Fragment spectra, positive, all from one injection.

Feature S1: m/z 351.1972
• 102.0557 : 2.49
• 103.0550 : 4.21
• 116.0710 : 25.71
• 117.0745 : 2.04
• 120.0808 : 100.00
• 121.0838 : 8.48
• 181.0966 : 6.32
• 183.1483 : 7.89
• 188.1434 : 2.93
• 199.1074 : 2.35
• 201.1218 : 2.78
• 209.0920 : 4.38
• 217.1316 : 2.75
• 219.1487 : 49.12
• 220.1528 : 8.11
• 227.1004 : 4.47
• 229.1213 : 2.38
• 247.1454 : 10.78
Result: Fragments with one fitting formula: 120.0808 C8H10N+, 116.0710 C5H10NO2+. Possible markers: 120.0808 (phenylalanine immonium). Retention time: 3.6 min.

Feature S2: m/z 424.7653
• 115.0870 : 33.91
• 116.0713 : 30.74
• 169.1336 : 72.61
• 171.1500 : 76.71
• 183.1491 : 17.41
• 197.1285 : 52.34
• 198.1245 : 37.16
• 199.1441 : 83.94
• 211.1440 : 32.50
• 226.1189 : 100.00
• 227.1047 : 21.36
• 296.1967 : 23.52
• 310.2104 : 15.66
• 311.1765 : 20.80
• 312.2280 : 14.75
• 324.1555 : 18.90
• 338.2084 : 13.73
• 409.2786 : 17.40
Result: Fragments with one fitting formula: 171.1500 C9H19N2O+, 116.0713 C5H10NO2+, 115.0870 C5H11N2O+. Retention time: 3.6 min.

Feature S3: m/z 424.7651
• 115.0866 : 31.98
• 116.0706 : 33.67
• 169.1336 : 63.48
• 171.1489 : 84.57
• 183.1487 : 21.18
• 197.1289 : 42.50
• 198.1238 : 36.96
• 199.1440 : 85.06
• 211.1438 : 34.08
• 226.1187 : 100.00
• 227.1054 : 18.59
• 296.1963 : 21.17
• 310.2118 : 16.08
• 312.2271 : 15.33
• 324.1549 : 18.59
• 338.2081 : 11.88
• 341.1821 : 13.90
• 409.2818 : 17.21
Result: Fragments with one fitting formula: 116.0706 C5H10NO2+, 115.0866 C5H11N2O+. Retention time: 3.6 min.

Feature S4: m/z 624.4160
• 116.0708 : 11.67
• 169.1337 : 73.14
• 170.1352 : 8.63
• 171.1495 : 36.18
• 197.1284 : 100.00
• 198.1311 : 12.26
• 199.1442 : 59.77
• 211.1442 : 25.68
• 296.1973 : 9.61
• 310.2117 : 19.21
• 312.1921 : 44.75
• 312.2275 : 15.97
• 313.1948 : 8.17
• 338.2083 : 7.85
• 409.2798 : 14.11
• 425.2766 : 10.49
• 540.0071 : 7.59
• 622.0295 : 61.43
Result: Fragments with one fitting formula: 171.1495 C9H19N2O+, 169.1337 C9H17N2O+, 116.0708 C5H10NO2+. Retention time: 3.8 min.

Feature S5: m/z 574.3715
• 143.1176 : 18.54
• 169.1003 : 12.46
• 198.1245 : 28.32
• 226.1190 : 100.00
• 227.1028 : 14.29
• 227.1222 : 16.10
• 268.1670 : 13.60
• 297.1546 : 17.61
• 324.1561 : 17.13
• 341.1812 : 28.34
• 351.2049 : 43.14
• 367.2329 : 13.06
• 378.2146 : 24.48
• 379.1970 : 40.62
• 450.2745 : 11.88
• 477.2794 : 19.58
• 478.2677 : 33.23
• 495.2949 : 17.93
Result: Fragments with one fitting formula: 169.1003 C13H13+. Retention time: 3.8 min.

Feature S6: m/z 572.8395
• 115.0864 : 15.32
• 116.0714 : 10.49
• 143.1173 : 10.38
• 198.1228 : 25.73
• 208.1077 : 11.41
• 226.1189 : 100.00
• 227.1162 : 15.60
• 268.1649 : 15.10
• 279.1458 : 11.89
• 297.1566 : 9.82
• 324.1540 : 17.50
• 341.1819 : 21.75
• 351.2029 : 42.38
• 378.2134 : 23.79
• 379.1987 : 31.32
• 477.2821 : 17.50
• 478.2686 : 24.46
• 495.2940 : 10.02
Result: Fragments with one fitting formula: 116.0714 C5H10NO2+, 115.0864 C5H11N2O+. Retention time: 3.8 min.

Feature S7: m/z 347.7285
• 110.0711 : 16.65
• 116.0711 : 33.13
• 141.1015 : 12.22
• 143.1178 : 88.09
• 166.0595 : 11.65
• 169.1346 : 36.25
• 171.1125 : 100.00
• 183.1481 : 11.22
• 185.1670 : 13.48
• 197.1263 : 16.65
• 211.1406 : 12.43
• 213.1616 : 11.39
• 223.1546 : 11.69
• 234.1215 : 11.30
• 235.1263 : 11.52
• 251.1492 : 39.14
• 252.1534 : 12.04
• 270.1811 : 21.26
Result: Fragments with one fitting formula: 116.0711 C5H10NO2+, 110.0711 C5H8N3+. Possible markers: 110.0711 (histidine immonium). Retention time: 3.8 min.

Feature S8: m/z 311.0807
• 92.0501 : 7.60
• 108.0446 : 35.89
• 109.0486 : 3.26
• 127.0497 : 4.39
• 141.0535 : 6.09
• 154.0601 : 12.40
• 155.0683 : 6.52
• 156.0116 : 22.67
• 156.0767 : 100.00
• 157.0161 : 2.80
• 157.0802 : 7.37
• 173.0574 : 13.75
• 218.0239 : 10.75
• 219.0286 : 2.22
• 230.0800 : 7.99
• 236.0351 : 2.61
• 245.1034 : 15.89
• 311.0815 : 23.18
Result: Likely Sulfadimethoxine, COc1cc(NS(=O)(=O)c2ccc(N)cc2)nc(OC)n1 (C12H14N4O4S, [M+H]+). Likely class: Benzene and substituted derivatives. Confidence 0.78. Retention time: 3.9 min.
Ranked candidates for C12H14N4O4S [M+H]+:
- Sulfadimethoxine, COc1cc(NS(=O)(=O)c2ccc(N)cc2)nc(OC)n1 78%
- sulphamoprine, COc1cc(OC)nc(NS(=O)(=O)c2ccc(N)cc2)n1 9%
- Sulfadoxine, COc1ncnc(NS(=O)(=O)c2ccc(N)cc2)c1OC 5%
- none of these 8%
Peak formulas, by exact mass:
- 92.0501: C6H6N+ from *c1ccc(N)cc1
- 108.0446: C6H6NO+
- 127.0497: C5H7N2O2+
- 156.0116: C6H6NO2S+ from *S(=O)(=O)c1ccc(N)cc1
- 156.0767: C6H10N3O2+ from *Nc1cc(OC)nc(OC)n1
- 218.0239: C6H8N3O4S+ from *S(=O)(=O)Nc1cc(OC)nc(OC)n1
- 245.1034: C12H13N4O2+ (loss of H2O2S)
- 311.0815: C12H15N4O4S+ precursor

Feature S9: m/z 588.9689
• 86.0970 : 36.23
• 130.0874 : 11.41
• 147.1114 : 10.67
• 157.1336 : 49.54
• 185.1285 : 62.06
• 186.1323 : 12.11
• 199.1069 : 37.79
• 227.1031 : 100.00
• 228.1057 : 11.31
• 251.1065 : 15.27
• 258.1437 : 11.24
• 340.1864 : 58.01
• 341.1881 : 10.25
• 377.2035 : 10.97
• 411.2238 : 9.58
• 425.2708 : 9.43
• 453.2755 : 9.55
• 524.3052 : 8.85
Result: Fragments with one fitting formula: 157.1336 C8H17N2O+, 86.0970 C5H12N+. Possible markers: 86.0970 (leucine or isoleucine immonium). Retention time: 4.0 min.

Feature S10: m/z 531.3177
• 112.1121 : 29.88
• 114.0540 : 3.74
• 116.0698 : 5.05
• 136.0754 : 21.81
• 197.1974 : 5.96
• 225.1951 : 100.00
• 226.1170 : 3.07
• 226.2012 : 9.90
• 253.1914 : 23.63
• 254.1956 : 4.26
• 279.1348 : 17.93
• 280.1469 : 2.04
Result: Ion formula probably C28H43N4O6+. Confidence 0.55. Retention time: 4.0 min.
Peak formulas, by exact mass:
- 112.1121: C7H14N+
- 116.0698: C5H10NO2+
- 136.0754: C8H10NO+
- 225.1951: C13H25N2O+
- 253.1914: C14H25N2O2+
- 279.1348: C14H19N2O4+

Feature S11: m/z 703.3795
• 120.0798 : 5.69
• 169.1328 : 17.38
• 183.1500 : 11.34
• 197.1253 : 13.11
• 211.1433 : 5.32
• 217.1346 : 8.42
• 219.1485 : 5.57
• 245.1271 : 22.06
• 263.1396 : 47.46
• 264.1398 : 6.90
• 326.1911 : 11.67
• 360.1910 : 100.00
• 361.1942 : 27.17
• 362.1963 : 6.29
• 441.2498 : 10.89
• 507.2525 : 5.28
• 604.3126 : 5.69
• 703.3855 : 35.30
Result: Candidate ion formulas, none certain: C37H55N2O11+ (score 0.10, explains 89%). Retention time: 4.1 min.

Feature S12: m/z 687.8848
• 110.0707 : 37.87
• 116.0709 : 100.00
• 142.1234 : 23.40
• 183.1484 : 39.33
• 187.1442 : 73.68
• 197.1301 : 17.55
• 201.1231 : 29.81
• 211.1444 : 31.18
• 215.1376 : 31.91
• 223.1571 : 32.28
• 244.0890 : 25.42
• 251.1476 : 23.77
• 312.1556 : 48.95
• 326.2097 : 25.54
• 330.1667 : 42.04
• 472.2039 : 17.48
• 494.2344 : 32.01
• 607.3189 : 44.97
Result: Fragments with one fitting formula: 142.1234 C8H16NO+, 116.0709 C5H10NO2+, 110.0707 C5H8N3+. Possible markers: 110.0707 (histidine immonium). Retention time: 4.2 min.

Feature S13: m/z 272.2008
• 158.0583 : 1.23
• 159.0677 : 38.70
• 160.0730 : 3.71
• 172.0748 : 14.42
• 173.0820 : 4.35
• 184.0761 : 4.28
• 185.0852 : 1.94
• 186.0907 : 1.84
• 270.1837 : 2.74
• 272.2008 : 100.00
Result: Ion formula probably C18H26NO+. This spectrum alone may not be enough to confirm it. Confidence 0.66. Retention time: 5.9 min.
Ranked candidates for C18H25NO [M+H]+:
- 2-Nonylquinolin-4(1h)-One, CCCCCCCCCc1cc(=O)c2ccccc2[nH]1 6%
- 3-methyl-2-octyl-1H-quinolin-4-one, CCCCCCCCc1[nH]c2ccccc2c(=O)c1C 4%
- none of these 90%
Peak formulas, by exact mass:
- 159.0677: C10H9NO+•
- 172.0748: C11H10NO+
- 186.0907: C12H12NO+ (loss of C6H14)
- 272.2008: C18H26NO+ precursor

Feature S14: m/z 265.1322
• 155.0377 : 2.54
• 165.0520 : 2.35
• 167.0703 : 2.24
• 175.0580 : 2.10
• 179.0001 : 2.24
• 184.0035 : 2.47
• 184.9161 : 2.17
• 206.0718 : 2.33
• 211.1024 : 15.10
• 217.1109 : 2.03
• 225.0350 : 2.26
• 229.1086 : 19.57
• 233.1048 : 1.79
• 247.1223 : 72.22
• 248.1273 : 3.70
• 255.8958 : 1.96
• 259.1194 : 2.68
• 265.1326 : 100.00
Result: Ion formula probably C17H17N2O+. A better scan would help confirm this. Confidence 0.72. Retention time: 6.1 min.
Peak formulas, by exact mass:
- 247.1223: C17H15N2+ (loss of H2O)
- 265.1326: C17H17N2O+ precursor

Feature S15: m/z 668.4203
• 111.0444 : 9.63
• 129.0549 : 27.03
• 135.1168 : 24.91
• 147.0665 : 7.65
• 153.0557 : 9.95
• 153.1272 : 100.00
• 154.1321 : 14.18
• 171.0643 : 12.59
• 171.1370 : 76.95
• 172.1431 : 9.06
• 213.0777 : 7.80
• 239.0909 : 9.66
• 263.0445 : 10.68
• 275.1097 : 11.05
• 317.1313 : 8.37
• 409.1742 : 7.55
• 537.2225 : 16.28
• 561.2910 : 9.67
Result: [M+NH4]+ of C32H58O13; a weak lead is Rha-Rha-C10-C10, CCCCCCCC(CC(=O)O)OC(=O)CC(CCCCCCC)OC1OC(C)C(O)C(O)C1OC1OC(C)C(O)C(O)C1O or something close to it. Likely class: Fatty Acyls. This ion alone may not settle the call. Confidence 0.60. Retention time: 6.6 min.
Peak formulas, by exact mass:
- 111.0444: C6H7O2+
- 129.0549: C6H9O3+
- 135.1168: C10H15+
- 153.1272: C10H17O+
- 171.0643: C8H11O4+
- 239.0909: C12H15O5+
- 317.1313: C25H17+

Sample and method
Organism: Homo sapiens
Instrument: maXis
Extract: methanol-water (4:1)
Method: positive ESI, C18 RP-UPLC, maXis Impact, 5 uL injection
Clinical group: healthy
Material: breast milk
MassIVE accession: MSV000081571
